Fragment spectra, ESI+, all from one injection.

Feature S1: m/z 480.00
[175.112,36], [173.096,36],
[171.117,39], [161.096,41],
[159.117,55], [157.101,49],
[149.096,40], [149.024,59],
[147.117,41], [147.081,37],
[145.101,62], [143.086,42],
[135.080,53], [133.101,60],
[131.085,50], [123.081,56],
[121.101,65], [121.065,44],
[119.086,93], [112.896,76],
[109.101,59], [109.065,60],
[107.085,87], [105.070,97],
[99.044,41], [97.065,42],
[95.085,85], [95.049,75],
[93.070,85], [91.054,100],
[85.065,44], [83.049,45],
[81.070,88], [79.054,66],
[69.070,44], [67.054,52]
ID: Reads as metal adduct ion. A better scan would help confirm this. (p = 0.72). Retention 999 s.

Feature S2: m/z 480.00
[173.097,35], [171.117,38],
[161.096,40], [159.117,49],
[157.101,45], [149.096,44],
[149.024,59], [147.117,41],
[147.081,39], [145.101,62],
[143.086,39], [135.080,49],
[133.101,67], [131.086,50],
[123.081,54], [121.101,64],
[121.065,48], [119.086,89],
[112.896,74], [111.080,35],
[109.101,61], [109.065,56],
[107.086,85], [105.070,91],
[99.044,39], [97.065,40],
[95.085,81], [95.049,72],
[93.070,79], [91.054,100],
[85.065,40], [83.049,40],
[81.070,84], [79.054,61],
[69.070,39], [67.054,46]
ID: Reads as metal adduct ion. A better scan would help confirm this. (p = 0.72). Retention 1000 s.

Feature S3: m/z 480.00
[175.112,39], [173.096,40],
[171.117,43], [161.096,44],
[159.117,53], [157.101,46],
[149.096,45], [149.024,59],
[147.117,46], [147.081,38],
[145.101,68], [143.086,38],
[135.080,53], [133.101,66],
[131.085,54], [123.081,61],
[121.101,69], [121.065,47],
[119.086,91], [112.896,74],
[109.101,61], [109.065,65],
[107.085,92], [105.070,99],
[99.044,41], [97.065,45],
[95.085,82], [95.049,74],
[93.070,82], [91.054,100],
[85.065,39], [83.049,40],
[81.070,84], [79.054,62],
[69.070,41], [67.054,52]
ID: Reads as metal adduct ion. A better scan would help confirm this. (p = 0.72). Retention 1000 s.

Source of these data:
Source given for the study: Water
Preparation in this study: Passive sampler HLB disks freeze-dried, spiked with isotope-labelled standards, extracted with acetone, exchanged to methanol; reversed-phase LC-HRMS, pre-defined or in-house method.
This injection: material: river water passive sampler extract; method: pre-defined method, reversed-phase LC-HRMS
Keywords: Network
